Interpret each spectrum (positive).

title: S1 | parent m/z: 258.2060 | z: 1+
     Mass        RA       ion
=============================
  181.159       100 C12H21O+ (C2H7NO2 lost)
  199.171        62
   60.081        41 C3H10N+ (C11H18O3 lost)
  113.060        32 C6H9O2+ (C8H19NO lost)
  143.106        32 C8H15O2+ (C6H13NO lost)
  154.158        31 C10H20N+ (C4H8O3 lost)
  252.989        27
   88.097        25
  111.080        23 C7H11O+ (C7H17NO2 lost)
Interpretation: Ion formula probably C14H28NO3+. The spectrum may be mixed. Retention 1.0 min. Collision energy 30.

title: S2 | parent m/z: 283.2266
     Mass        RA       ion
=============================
  123.117       100 C9H15+ (C8H16O3 lost)
  111.080        78 C7H11O+ (C10H20O2 lost)
  109.102        59 C8H13+ (C9H18O3 lost)
  149.133        53 C11H17+ (C6H14O3 lost)
  123.080        51 C8H11O+ (C9H20O2 lost)
  265.217        51
  111.117        50 C8H15+ (C9H16O3 lost)
  127.111        43 C8H15O+ (C9H16O2 lost)
  165.131        40
  149.993        39
Interpretation: Ion C17H31O3+, likely [M+H]+ of C17H30O3; structure open. The spectrum may be mixed. Retention 1.0 min. Collision energy 30.

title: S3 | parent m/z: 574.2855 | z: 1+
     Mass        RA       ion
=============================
  216.123       100 C10H18NO4+
  361.170        57 C13H29O11+
  360.165        55 C16H26NO8+
  217.127        40
  123.117        37  C9H15+
  159.065        35 C7H11O4+
  145.070        14
  184.075        14 C12H10NO+
  124.119        13
  119.085        11  C9H11+
  137.816        11
  220.909        11
   60.942        11
Interpretation: Ion formula probably C27H44NO12+. This ion alone may not settle the call. Retention 1.0 min. Collision energy 30.

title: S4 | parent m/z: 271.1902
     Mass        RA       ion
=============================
  133.076       100
  167.107        94 C10H15O2+ (C5H12O2 lost)
   83.049        73 C5H7O+ (C10H20O3 lost)
  109.101        69 C8H13+ (C7H14O4 lost)
   95.085        60 C7H11+ (C8H16O4 lost)
  123.117        58 C9H15+ (C6H12O4 lost)
  195.194        57
   69.070        55   C5H9+
  149.133        49 C11H17+ (C4H10O4 lost)
  185.117        45 C10H17O3+ (C5H10O lost)
Interpretation: Ion formula probably C15H27O4+. The spectrum may be mixed. Retention 1.0 min. Collision energy 30.
Candidates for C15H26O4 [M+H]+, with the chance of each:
0.13 Harzianol, CC(=CCO)CC(C)CC(C)C(O)C1CCC(=O)O1
0.87 not listed

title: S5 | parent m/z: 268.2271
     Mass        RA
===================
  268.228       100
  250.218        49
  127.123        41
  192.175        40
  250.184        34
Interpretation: Ion formula probably C16H30NO2+. Retention 1.0 min. Collision energy 30.

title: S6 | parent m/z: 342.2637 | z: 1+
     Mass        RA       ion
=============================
  342.263       100 C19H36NO4+ (precursor)
   88.112        10 C5H14N+
  210.221         5 C14H28N+ (C5H8O4 lost)
  159.066         5 C7H11O4+ (C12H25N lost)
   85.028         4 C4H5O2+
  127.975         3
   87.104         3
Interpretation: The ion is C19H36NO4+. This scan alone may not settle the call. Retention 1.0 min. Collision energy 30.

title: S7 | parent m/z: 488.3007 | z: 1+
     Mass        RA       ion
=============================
   74.096       100 C4H12N+
  119.085         8  C9H11+
   88.112         2
Interpretation: Ion formula probably C28H42NO6+. This scan alone may not settle the call. Retention 1.0 min. Collision energy 30.

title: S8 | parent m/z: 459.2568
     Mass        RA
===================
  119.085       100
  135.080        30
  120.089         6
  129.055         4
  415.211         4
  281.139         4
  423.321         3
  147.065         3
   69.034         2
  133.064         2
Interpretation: Low-mass fragments fit 135.080 C9H11O+, 119.085 C9H11+. Retention 1.0 min. Collision energy 30.

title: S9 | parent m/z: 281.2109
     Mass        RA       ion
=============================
  135.080       100 C9H11O+ (C8H18O2 lost)
   69.033        28  C4H5O+
  107.085        21 C8H11+ (C9H18O3 lost)
  111.044        14 C6H7O2+ (C11H22O lost)
  129.055        11 C6H9O3+ (C11H20 lost)
   85.028         9 C4H5O2+ (C13H24O lost)
   57.034         8  C3H5O+
   83.049         8 C5H7O+ (C12H22O2 lost)
   91.039         8 C3H7O3+ (C14H22 lost)
  147.065         7
   61.029         7 C2H5O2+
  119.086         6 C9H11+ (C8H18O3 lost)
  104.992         5
  136.083         4
   99.044         4 C5H7O2+ (C12H22O lost)
  123.081         3
  137.133         3
   87.044         3
Interpretation: Ion formula probably C17H29O3+. The spectrum may be mixed. Retention 1.0 min. Collision energy 30.
Candidates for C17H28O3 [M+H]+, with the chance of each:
0.12 Dihydropanaxacol, CCCCCCCC(O)C(O)CC#CC#CC(O)CC
0.88 not listed

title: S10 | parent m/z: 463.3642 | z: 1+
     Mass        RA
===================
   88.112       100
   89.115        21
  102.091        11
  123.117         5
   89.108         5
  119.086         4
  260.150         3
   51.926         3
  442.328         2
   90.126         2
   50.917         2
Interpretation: Low-mass fragments fit 102.091 C5H12NO+, 88.112 C5H14N+. Formula candidates: C26H47N4O3+ (score 0.48, explains 41%). Retention 1.0 min. Collision energy 30.

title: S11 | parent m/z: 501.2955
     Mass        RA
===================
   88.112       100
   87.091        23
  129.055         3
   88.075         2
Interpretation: Formula candidates: C28H41N2O6+ (score 0.74, explains 94%). Assuming C28H41N2O6+: assigned ions: 88.112 C5H14N+, 87.091 C4H11N2+. Retention 1.0 min. Collision energy 30.

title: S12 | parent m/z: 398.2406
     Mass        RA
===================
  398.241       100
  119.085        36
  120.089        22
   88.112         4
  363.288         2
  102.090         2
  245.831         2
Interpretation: Low-mass fragments fit 119.085 C9H11+, 88.112 C5H14N+. The spectrum may be mixed. Retention 1.0 min. Collision energy 30.

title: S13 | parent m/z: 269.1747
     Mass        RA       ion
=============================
  251.201       100
  137.132        87 C10H17+ (C5H8O4 lost)
  109.102        73 C8H13+ (C7H12O4 lost)
  111.081        64 C7H11O+ (C8H14O3 lost)
  123.117        59 C9H15+ (C6H10O4 lost)
   95.085        47 C7H11+ (C8H14O4 lost)
  155.106        46 C9H15O2+ (C6H10O2 lost)
  127.112        44 C8H15O+ (C7H10O3 lost)
  269.172        42 C15H25O4+ (precursor)
  145.979        40
  233.191        38
  105.862        37
   71.078        36
  158.928        35
Interpretation: The ion is C15H25O4+. This scan alone may not settle the call. The spectrum may be mixed. Retention 1.0 min. Collision energy 30.
Candidates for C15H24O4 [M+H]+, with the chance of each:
0.15 2-[(Z)-hex-3-enoyl]oxypropyl (Z)-hex-3-enoate, CCC=CCC(=O)OCC(C)OC(=O)CC=CCC
0.85 not listed

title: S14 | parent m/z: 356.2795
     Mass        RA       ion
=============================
   88.112       100 C5H14N+
   73.047        63
  195.138        59 C12H19O2+ (C8H19NO2 lost)
  102.128        55 C6H16N+
  122.980        40
  142.122        39 C8H16NO+
  167.143        36 C11H19O+ (C9H19NO3 lost)
Interpretation: Ion formula probably C20H38NO4+. Retention 1.0 min. Collision energy 30.

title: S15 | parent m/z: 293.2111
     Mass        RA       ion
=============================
  293.212       100 C18H29O3+ (precursor)
  275.202        53
  151.075        45 C9H11O2+ (C9H18O lost)
   95.086        44 C7H11+ (C11H18O3 lost)
  123.080        44 C8H11O+ (C10H18O2 lost)
  149.023        44
  201.151        36
Interpretation: Ion formula probably C18H29O3+. This scan alone may not settle the call. Retention 1.0 min. Collision energy 30.

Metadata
Mass spectrometer: Thermo Orbitrap ID-X Tribrid
Study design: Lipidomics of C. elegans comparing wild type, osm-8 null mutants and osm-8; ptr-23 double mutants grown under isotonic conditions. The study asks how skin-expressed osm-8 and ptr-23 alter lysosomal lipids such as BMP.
Method: positive mode lipidomics, C18
Run type: pooled QC
Sample: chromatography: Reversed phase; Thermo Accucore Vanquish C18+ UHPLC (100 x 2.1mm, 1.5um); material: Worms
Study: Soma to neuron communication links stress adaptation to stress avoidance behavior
